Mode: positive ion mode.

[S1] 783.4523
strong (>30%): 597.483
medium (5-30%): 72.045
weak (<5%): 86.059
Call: Ion formula probably C40H73KO10P+.

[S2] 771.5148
strong (>30%): 599.503 [C39H67O4+]
medium (5-30%): 337.269 [C21H37O3+] 575.504 [C37H67O4+] 771.507 [C42H76O10P+ (precursor)]
weak (<5%): 194.997 263.234 574.481 596.477
Call: Ion formula probably C42H76O10P+.

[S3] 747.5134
strong (>30%): 575.499
weak (<5%): 313.280 337.271 [C21H37O3+]
Call: Likely formula C40H75O10P ([M+H]+, ion C40H76O10P+). (p = 0.86).

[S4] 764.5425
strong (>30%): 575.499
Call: Likely formula C40H75O10P ([M+NH4]+, ion C40H79NO10P+). (p = 0.98).

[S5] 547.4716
strong (>30%): 547.469 [C35H63O4+ (precursor)]
medium (5-30%): 67.055 [C5H7+] 69.073 81.068 83.083 95.086 [C7H11+] 111.116 [C8H15+] 121.100 [C9H13+] 123.115 135.116 [C10H15+] 219.212 [C16H27+] 237.225
weak (<5%): 57.069 [C4H9+] 79.056 [C6H7+] 93.071 [C7H9+] 97.104 107.088 109.101 [C8H13+] 123.111 149.131 [C11H17+] 340.324 540.439
Call: Ion formula probably C35H63O4+. (p = 0.84).

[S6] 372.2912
strong (>30%): 81.068 83.086 [C6H11+] 95.086 [C7H11+] 97.103 268.296 268.298 [C18H38N+] 326.287 [C20H40NS+ loss of CH2O2] 372.294 [C21H42NO2S+ (precursor)]
medium (5-30%): 55.055 [C4H7+] 57.071 [C4H9+] 58.995 [C2H3S+] 67.055 [C5H7+] 69.070 [C5H9+] 76.021 [C2H6NS+] 87.026 [C4H7S+] 101.039 [C8H5+] 109.104 111.119 112.085 123.116 [C9H15+] 283.247 [C18H35S+ loss of C3H7NO2] 355.269 [C21H39O2S+ loss of NH3]
Call: Likely formula C21H41NO2S ([M+H]+, ion C21H42NO2S+). (p = 0.88).
Possible structures for C21H41NO2S [M+H]+ (probability): 2-(octadec-9-enylamino)-3-sulfanylpropanoic acid, CCCCCCCCC=CCCCCCCCCNC(CS)C(=O)O 0.26; CCCCCCCCCCCCCCCCCC1NC(C(=O)O)CS1 (in silico) 0.07; not listed 0.67

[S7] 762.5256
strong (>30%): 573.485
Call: Likely formula C40H73O10P ([M+NH4]+, ion C40H77NO10P+). (p = 0.81).

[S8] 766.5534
strong (>30%): 577.519 [C37H69O4+]
medium (5-30%): 575.509
weak (<5%): 576.505
Call: Likely formula C40H77O10P ([M+NH4]+, ion C40H81NO10P+). (p = 0.81).

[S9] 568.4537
strong (>30%): 368.356 [C23H46NO2+] 568.453 [C33H62NO6+ (precursor)]
medium (5-30%): 123.118 [C9H15+] 311.296 [C20H39O2+]
weak (<5%): 241.143 328.322 394.373
Call: Likely formula C33H61NO6 ([M+H]+, ion C33H62NO6+). (p = 0.82).
Possible structures for C33H61NO6 [M+H]+ (probability): CCCCCCCCCCCCCCCCCC(=O)OCCN1C(C)(C)CC(OC(=O)CCC(=O)O)CC1(C)C (in silico) 0.21; not listed 0.79

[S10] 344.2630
strong (>30%): 67.054 [C5H7+] 69.070 [C5H9+] 81.069 [C6H9+] 83.083 87.025 [C4H7S+] 95.086 [C7H11+] 109.102 [C8H13+] 240.266 [C16H34N+] 298.257 [C18H36NS+ loss of CH2O2]
medium (5-30%): 55.053 [C4H7+] 57.069 [C4H9+] 58.996 [C2H3S+] 76.021 [C2H6NS+] 86.989 [C3H3OS+] 97.099 98.985 101.040 104.998 115.058 [C6H11S+] 116.050 123.116 [C9H15+] 327.083
Call: Likely formula C19H37NO2S ([M+H]+, ion C19H38NO2S+). (p = 0.87).
Possible structures for C19H37NO2S [M+H]+ (probability): CCCCCCCCCCCCCCCC1NC(C(=O)O)CS1 (in silico) 0.21; not listed 0.79

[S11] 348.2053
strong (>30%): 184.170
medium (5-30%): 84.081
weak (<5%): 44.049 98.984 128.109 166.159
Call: Ion formula probably C20H31NO2P+. May be an in-source fragment.

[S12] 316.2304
strong (>30%): 57.069 [C4H9+] 69.071 [C5H9+] 81.069 [C6H9+] 87.026 [C4H7S+] 88.075 [C4H10NO+] 95.086 [C7H11+] 102.093 106.089 212.239 [C14H30N+] 270.227 [C16H32NS+ loss of CH2O2] 298.313
medium (5-30%): 43.055 [C3H7+] 44.049 [C2H6N+] 55.054 [C4H7+] 67.054 [C5H7+] 70.064 [C4H8N+] 71.087 [C5H11+] 83.083 85.100 [C6H13+] 97.102 [C7H13+] 101.042 [C5H9S+] 107.087 [C8H11+]
Call: Ion formula probably C17H34NO2S+. (p = 0.54).
Possible structures for C17H33NO2S [M+H]+ (probability): 2-tridecyl-1,3-thiazolidine-4-carboxylic acid, CCCCCCCCCCCCCC1NC(C(=O)O)CS1 0.45; not listed 0.55

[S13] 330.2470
strong (>30%): 67.055 [C5H7+] 69.067 81.068 83.087 [C6H11+] 87.026 [C4H7S+] 95.088 97.101 [C7H13+] 109.100 [C8H13+] 226.249 284.241 [C17H34NS+ loss of CH2O2]
medium (5-30%): 55.055 [C4H7+] 57.072 58.999 71.086 [C5H11+] 76.021 [C2H6NS+] 85.101 [C6H13+] 86.990 [C3H3OS+] 93.069 [C7H9+] 98.981 101.040 [C8H5+] 121.098 330.248 [C18H36NO2S+ (precursor)]
Call: Likely formula C18H35NO2S ([M+H]+, ion C18H36NO2S+). (p = 0.96).
Possible structures for C18H35NO2S [M+H]+ (probability): CCCCCCCCCCCCCCC1NC(C(=O)O)CS1 (in silico) 0.21; not listed 0.79

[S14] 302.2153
strong (>30%): 55.053 [C4H7+] 67.053 [C5H7+] 69.069 [C5H9+] 81.073 83.085 [C6H11+] 87.025 [C4H7S+] 95.085 [C7H11+] 97.101 [C7H13+] 198.219 256.203
medium (5-30%): 57.068 [C4H9+] 58.994 [C2H3S+] 61.009 [C2H5S+] 76.021 [C2H6NS+] 79.054 [C6H7+] 86.988 [C3H3OS+] 88.038 [C3H6NO2+] 101.040 [C5H9S+] 102.092 [C5H12NO+] 109.101 [C8H13+] 116.052 [C5H10NS+] 123.118 [C9H15+]
Call: Likely formula C16H31NO2S ([M+H]+, ion C16H32NO2S+). (p = 0.95).
Possible structures for C16H31NO2S [M+H]+ (probability): 2-dodecyl-1,3-thiazolidine-4-carboxylic acid, CCCCCCCCCCCCC1NC(C(=O)O)CS1 0.44; CCCCCCCCCCC(C)C1NC(C(=O)O)CS1 (in silico) 0.04; not listed 0.52

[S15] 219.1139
strong (>30%): 160.075 [C10H10NO+ loss of C2H5NO]
medium (5-30%): 115.054 [C9H7+] 117.056 132.078
weak (<5%): 133.065 142.063 [C10H8N+ loss of C2H7NO2] 143.070 159.065
Call: [M+H]+ of C12H14N2O2; probably N-Acetylserotonin, CC(=O)NCCc1c[nH]c2ccc(O)cc12 or a near isomer. (p = 0.71).
Possible structures for C12H14N2O2 [M+H]+ (probability): N-Acetylserotonin, CC(=O)NCCc1c[nH]c2ccc(O)cc12 0.16; not listed 0.84

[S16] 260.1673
strong (>30%): 55.053 [C4H7+] 58.996 [C2H3S+] 67.054 [C5H7+] 69.071 [C5H9+] 81.070 [C6H9+] 83.090 86.989 [C3H3OS+] 87.025 [C4H7S+] 95.086 [C7H11+] 156.170
medium (5-30%): 57.069 [C4H9+] 71.048 [C4H7O+] 76.021 [C2H6NS+] 79.053 [C6H7+] 97.100 [C7H13+] 99.028 101.043 [C5H9S+] 104.999 [C3H5O2S+] 109.104 116.056 133.102 214.162 [C12H24NS+ loss of CH2O2]
Call: Tentatively 2-nonyl-1,3-thiazolidine-4-carboxylic acid, CCCCCCCCCC1NC(C(=O)O)CS1 (C13H25NO2S, [M+H]+). Likely class: Carboxylic acids and derivatives. (p = 0.54).
Possible structures for C13H25NO2S [M+H]+ (probability): 2-nonyl-1,3-thiazolidine-4-carboxylic acid, CCCCCCCCCC1NC(C(=O)O)CS1 0.54; not listed 0.46

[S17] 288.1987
strong (>30%): 55.053 [C4H7+] 57.070 [C4H9+] 69.069 [C5H9+] 81.068 [C6H9+] 83.084 [C6H11+] 87.025 [C4H7S+] 95.085 [C7H11+] 123.115 [C9H15+] 184.206 [C12H26N+] 242.195 [C14H28NS+ loss of CH2O2]
medium (5-30%): 58.994 [C2H3S+] 67.056 [C5H7+] 76.022 [C2H6NS+] 88.073 97.101 [C7H13+] 101.041 [C5H9S+] 102.088 109.098 116.049 145.047 202.105 229.124 [C12H21O2S+ loss of C3H9N]
Call: Tentatively 2-undecyl-1,3-thiazolidine-4-carboxylic Acid, CCCCCCCCCCCC1NC(C(=O)O)CS1 or a related isomer (C15H29NO2S, [M+H]+). Likely class: Carboxylic acids and derivatives. (p = 0.55).
Possible structures for C15H29NO2S [M+H]+ (probability): 2-undecyl-1,3-thiazolidine-4-carboxylic Acid, CCCCCCCCCCCC1NC(C(=O)O)CS1 0.55; 2-undecan-2-yl-1,3-thiazolidine-4-carboxylic acid, CCCCCCCCCC(C)C1NC(C(=O)O)CS1 0.10; not listed 0.35

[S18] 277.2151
strong (>30%): 79.055 [C6H7+] 93.070 [C7H9+] 107.085 [C8H11+]
medium (5-30%): 55.053 [C4H7+] 67.054 [C5H7+] 69.070 [C5H9+] 77.039 [C6H5+] 81.070 [C6H9+] 91.052 [C7H7+] 95.083 105.068 [C8H9+] 109.099 [C8H13+] 119.085 [C9H11+] 121.100 [C9H13+] 133.102 [C10H13+] 135.117 [C10H15+]
weak (<5%): 41.038 59.060 83.085 123.115 131.086 147.113
Call: Likely the lipid FA 18:3;O (C18H30O3, [M+H-H2O]+). (p = 0.70).

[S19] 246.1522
strong (>30%): 55.055 [C4H7+] 58.995 [C2H3S+] 67.053 [C5H7+] 69.070 [C5H9+] 81.072 [C6H9+] 83.085 [C6H11+] 86.991 [C3H3OS+] 87.026 [C4H7S+] 142.159 [C9H20N+]
medium (5-30%): 41.040 [C3H5+] 57.069 [C4H9+] 74.005 [C2H4NS+] 76.021 [C2H6NS+] 79.056 [C6H7+] 88.020 95.085 [C7H11+] 99.027 [C5H7S+] 101.043 [C5H9S+] 104.999 [C3H5O2S+] 116.053 [C5H10NS+] 200.147 [C11H22NS+ loss of CH2O2] 229.123
Call: Tentatively 2-octyl-1,3-thiazolidine-4-carboxylic acid, CCCCCCCCC1NC(C(=O)O)CS1 (C12H23NO2S, [M+H]+). Likely class: Carboxylic acids and derivatives. (p = 0.68).
Possible structures for C12H23NO2S [M+H]+ (probability): 2-octyl-1,3-thiazolidine-4-carboxylic acid, CCCCCCCCC1NC(C(=O)O)CS1 0.68; not listed 0.32

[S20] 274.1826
strong (>30%): 55.054 [C4H7+] 58.995 [C2H3S+] 69.068 [C5H9+] 76.019 81.070 [C6H9+] 83.087 [C6H11+] 87.027 [C4H7S+] 95.085 [C7H11+] 109.099 170.193 228.178 [C13H26NS+ loss of CH2O2]
medium (5-30%): 55.018 [C3H3O+] 57.069 [C4H9+] 67.052 [C5H7+] 71.084 [C5H11+] 74.005 [C2H4NS+] 86.984 88.019 97.100 [C7H13+] 101.038 [C8H5+] 104.999 232.057
Call: Tentatively 2-decyl-1,3-thiazolidine-4-carboxylic acid, CCCCCCCCCCC1NC(C(=O)O)CS1 or a related isomer (C14H27NO2S, [M+H]+). (p = 0.57).
Possible structures for C14H27NO2S [M+H]+ (probability): 2-decyl-1,3-thiazolidine-4-carboxylic acid, CCCCCCCCCCC1NC(C(=O)O)CS1 0.57; not listed 0.43

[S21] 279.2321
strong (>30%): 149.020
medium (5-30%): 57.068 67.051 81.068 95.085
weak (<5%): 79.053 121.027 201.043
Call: Ion formula probably C18H31O2+. Some main peaks are unassigned, so the spectrum may be mixed.

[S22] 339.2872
strong (>30%): 69.069 [C5H9+] 81.068 [C6H9+] 95.085 [C7H11+]
medium (5-30%): 41.037 [C3H5+] 55.056 [C4H7+] 57.033 [C3H5O+] 67.051 79.054 [C6H7+] 83.082 88.038 93.063 107.085 [C8H11+] 109.104 121.106 125.100 135.112 147.113 219.175 220.175 237.100 306.106 339.284
Call: The ion is C21H39O3+. (p = 1.00).
